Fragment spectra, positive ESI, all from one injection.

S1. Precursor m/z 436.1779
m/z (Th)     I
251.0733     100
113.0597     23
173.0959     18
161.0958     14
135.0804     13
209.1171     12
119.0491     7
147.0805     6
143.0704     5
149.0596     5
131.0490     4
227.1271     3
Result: Formula candidates: C22H30NO6S+ (score 0.79, explains 98%). If C22H30NO6S+: assigned ions: 251.0733 C13H15O3S+, 209.1171 C12H17O3+, 173.0959 C12H13O+, 161.0958 C11H13O+, 149.0596 C9H9O2+, 147.0805 C10H11O+, 143.0704 C7H11O3+, 135.0804 C9H11O+, 131.0490 C9H7O+, 119.0491 C8H7O+, 113.0597 C6H9O2+. Elutes at 251 s.

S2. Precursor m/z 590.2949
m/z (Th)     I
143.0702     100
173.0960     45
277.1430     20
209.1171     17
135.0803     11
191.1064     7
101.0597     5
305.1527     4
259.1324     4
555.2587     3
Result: Formula candidates: C31H44NO10+ (score 0.80, explains 100%). If right, neutral C31H40O10, [M+NH4]+. If C31H44NO10+: fragments: 305.1527 C21H21O2+, 277.1430 C16H21O4+, 259.1324 C16H19O3+, 209.1171 C12H17O3+, 191.1064 C12H15O2+, 173.0960 C12H13O+, 143.0702 C7H11O3+, 135.0803 C9H11O+, 101.0597 C5H9O2+. Elutes at 264 s.

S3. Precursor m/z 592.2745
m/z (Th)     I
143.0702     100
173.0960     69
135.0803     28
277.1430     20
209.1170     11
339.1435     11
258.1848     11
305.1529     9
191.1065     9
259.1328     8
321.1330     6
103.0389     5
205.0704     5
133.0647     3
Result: Ion C30H42NO11+, likely [M+NH4]+ of C30H38O11; structure open. Likely class: Benzene and substituted derivatives. Elutes at 252 s.
Fragment ions: 103.0389 = C4H7O3+; 135.0803 = C9H11O+; 143.0702 = C7H11O3+; 173.0960 = C12H13O+; 191.1065 = C12H15O2+; 205.0704 = C8H13O6+; 209.1170 = C12H17O3+; 258.1848 = C17H24NO+; 259.1328 = C16H19O3+; 277.1430 = C16H21O4+; 305.1529 = C21H21O2+; 321.1330 = C17H21O6+; 339.1435 = C17H23O7+

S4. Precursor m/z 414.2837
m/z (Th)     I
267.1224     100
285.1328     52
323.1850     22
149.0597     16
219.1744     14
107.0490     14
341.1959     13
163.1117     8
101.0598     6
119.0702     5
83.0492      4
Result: Ion formula C22H40NO6+; adduct and structure open. Much of the strong signal is not assigned to this ion. Elutes at 256 s.

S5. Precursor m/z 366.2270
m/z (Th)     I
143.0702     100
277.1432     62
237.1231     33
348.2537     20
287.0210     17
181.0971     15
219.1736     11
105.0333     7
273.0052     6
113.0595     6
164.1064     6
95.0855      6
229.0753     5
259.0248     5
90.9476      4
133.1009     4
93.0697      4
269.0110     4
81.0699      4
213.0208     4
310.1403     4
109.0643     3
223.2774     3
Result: By mass alone: 143.0702 C7H11O3+, 113.0595 C6H9O2+, 95.0855 C7H11+. Elutes at 254 s.

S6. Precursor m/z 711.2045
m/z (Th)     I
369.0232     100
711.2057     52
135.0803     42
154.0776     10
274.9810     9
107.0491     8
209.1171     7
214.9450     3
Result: By mass alone: 135.0803 C9H11O+, 107.0491 C7H7O+. Elutes at 256 s.

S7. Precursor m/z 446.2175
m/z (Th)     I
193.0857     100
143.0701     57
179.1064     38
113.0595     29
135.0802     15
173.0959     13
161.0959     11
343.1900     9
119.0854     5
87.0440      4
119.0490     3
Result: Ion C24H32NO7+, likely [M+NH4]+ of C24H28O7; structure open. Likely class: Benzene and substituted derivatives. This scan alone may not settle the call. Elutes at 264 s.
Ranked candidates for C24H28O7 [M+NH4]+: C=C(C)C(=O)OCC(O)COc1ccc(C(C)(C)c2ccc(OCC(=O)O)cc2)cc1 (in silico) (0.11); something else (0.89)
Fragment ions: 113.0595 = C6H9O2+; 119.0854 = C9H11+; 135.0802 = C9H11O+; 143.0701 = C7H11O3+; 161.0959 = C11H13O+; 173.0959 = C12H13O+; 179.1064 = C11H15O2+; 193.0857 = C11H13O3+; 343.1900 = C21H27O4+

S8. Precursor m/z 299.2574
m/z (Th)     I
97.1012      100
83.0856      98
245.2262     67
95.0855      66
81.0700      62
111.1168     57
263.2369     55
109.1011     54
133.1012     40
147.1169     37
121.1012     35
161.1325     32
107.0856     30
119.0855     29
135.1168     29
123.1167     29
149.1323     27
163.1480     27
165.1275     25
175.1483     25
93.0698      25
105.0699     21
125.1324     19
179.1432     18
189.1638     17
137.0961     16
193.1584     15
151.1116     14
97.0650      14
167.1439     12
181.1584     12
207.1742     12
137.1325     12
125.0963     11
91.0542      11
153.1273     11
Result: Ion C18H35O3+, likely [M+H]+ of C18H34O3; structure open. Elutes at 260 s.
Ranked candidates for C18H34O3 [M+H]+: FA 18:1+1O, CCCCCCCCC1OC1CCCCCCCC(=O)O (0.31); 10-Oxooctadecanoic acid, CCCCCCCCC(=O)CCCCCCCCC(=O)O (0.05); 12-Oxooctadecanoic acid, CCCCCCC(=O)CCCCCCCCCCC(=O)O (0.04); something else (0.60)
Fragment ions: 81.0700 = C6H9+; 83.0856 = C6H11+; 91.0542 = C7H7+; 93.0698 = C7H9+; 95.0855 = C7H11+; 97.0650 = C6H9O+; 97.1012 = C7H13+; 105.0699 = C8H9+; 107.0856 = C8H11+; 109.1011 = C8H13+; 111.1168 = C8H15+; 119.0855 = C9H11+; 121.1012 = C9H13+; 123.1167 = C9H15+; 125.0963 = C8H13O+; 125.1324 = C9H17+; 133.1012 = C10H13+; 135.1168 = C10H15+; 137.0961 = C9H13O+; 137.1325 = C10H17+; 147.1169 = C11H15+; 149.1323 = C11H17+; 151.1116 = C10H15O+; 153.1273 = C10H17O+; 161.1325 = C12H17+; 163.1480 = C12H19+; 167.1439 = C11H19O+; 181.1584 = C12H21O+; 245.2262 = C18H29+ (loss of 3 H2O); 263.2369 = C18H31O+ (loss of 2 H2O)

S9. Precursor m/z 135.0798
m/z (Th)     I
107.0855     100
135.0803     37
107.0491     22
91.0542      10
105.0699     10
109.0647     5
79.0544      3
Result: Ion C9H11O+, likely [M+H]+ of C9H10O; structure open. Likely class: Benzene and substituted derivatives. Elutes at 268 s.
Ranked candidates for C9H10O [M+H]+: 3,4-Dimethylbenzaldehyde, Cc1ccc(C=O)cc1C (0.15); 2,4-Dimethylbenzaldehyde, Cc1ccc(C=O)c(C)c1 (0.07); 3,5-Dimethylbenzaldehyde, Cc1cc(C)cc(C=O)c1 (0.04); something else (0.74)
Fragment ions: 91.0542 = C7H7+ (loss of C2H4O); 105.0699 = C8H9+ (loss of CH2O); 107.0491 = C7H7O+ (loss of C2H4); 107.0855 = C8H11+ (loss of CO); 109.0647 = C7H9O+ (loss of C2H2); 135.0803 = C9H11O+ (precursor)

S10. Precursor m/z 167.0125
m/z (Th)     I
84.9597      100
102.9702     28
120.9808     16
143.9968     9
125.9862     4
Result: Likely inorganic or metal-containing ion. Elutes at 252 s.

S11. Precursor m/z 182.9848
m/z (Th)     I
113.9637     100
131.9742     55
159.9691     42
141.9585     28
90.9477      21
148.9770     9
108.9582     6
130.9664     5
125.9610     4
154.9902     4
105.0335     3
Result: Likely inorganic or metal-containing ion. Elutes at 260 s.

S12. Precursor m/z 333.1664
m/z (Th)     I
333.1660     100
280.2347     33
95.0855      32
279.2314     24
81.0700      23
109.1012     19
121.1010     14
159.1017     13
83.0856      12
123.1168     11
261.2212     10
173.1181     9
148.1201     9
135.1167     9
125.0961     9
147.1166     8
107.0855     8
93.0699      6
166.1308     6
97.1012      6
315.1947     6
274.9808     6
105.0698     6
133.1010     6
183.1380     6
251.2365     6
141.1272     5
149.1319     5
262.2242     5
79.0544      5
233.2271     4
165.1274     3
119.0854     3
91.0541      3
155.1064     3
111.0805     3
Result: Ion formula probably C17H26NaO5+. This scan alone may not settle the call. Elutes at 252 s.
Ranked candidates for C17H26O5 [M+Na]+: COC1C2=C(C)C(=O)OC2(OC)CC2(O)CCCC(C)C12C (0.08); tert-butyl 2-[2-(2-phenylmethoxyethoxy)ethoxy]acetate, CC(C)(C)OC(=O)COCCOCCOCc1ccccc1 (0.04); something else (0.88)
Fragment ions: 79.0544 = C6H7+; 81.0700 = C6H9+; 83.0856 = C6H11+; 91.0541 = C7H7+; 93.0699 = C7H9+; 95.0855 = C7H11+; 97.1012 = C7H13+; 105.0698 = C8H9+; 107.0855 = C8H11+; 109.1012 = C8H13+; 111.0805 = C7H11O+; 119.0854 = C9H11+; 121.1010 = C9H13+; 123.1168 = C9H15+; 125.0961 = C8H13O+; 133.1010 = C10H13+; 135.1167 = C10H15+; 141.1272 = C9H17O+; 147.1166 = C11H15+; 149.1319 = C11H17+; 155.1064 = C9H15O2+; 159.1017 = C8H15O3+; 165.1274 = C11H17O+; 173.1181 = C9H17O3+; 183.1380 = C11H19O2+; 333.1660 = C17H26NaO5+ (precursor)

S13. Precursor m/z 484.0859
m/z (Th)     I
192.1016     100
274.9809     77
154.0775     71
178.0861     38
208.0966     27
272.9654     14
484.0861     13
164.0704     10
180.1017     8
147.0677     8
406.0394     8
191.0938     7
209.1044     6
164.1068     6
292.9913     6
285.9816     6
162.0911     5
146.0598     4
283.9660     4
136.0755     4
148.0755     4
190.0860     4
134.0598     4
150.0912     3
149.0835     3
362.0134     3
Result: Formula candidates: C23H18NO11+ (score 0.50, explains 95%). Elutes at 267 s.

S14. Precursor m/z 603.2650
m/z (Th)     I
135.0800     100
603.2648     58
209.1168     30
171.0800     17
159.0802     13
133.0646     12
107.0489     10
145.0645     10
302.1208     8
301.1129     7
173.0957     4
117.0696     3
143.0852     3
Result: Formula candidates: C28H43O14+ (score 0.75, explains 98%). If right, neutral C28H42O14, [M+H]+. If C28H43O14+: fragment formulas: 301.1129 C10H21O10+, 209.1168 C12H17O3+, 171.0800 C12H11O+, 159.0802 C11H11O+, 145.0645 C10H9O+, 135.0800 C9H11O+, 133.0646 C9H9O+, 107.0489 C7H7O+. Elutes at 254 s.

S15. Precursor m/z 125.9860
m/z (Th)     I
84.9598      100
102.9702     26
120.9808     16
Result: Likely calcium adduct ion: CaC3H4NO2+. Elutes at 261 s.

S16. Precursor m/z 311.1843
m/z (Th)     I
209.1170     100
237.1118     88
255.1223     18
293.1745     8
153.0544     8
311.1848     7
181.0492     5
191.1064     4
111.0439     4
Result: Ion C17H27O5+, likely [M+H]+ of C17H26O5; structure open. Elutes at 251 s.
Fragment ions: 153.0544 = C8H9O3+; 181.0492 = C9H9O4+; 191.1064 = C12H15O2+; 209.1170 = C12H17O3+; 237.1118 = C13H17O4+ (loss of C4H10O); 255.1223 = C13H19O5+ (loss of C4H8); 293.1745 = C17H25O4+ (loss of H2O); 311.1848 = C17H27O5+ (precursor)

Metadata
Sample origin: Homo sapiens
MS platform: Q Exactive
Preparation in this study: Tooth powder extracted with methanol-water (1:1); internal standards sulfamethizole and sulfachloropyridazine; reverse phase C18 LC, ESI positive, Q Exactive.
Clinical group: no disease reported
Method: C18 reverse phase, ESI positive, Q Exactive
Extract: methanol-water (1:1)
Material: tooth powder
Study: phase2 1000 teeth
Accession: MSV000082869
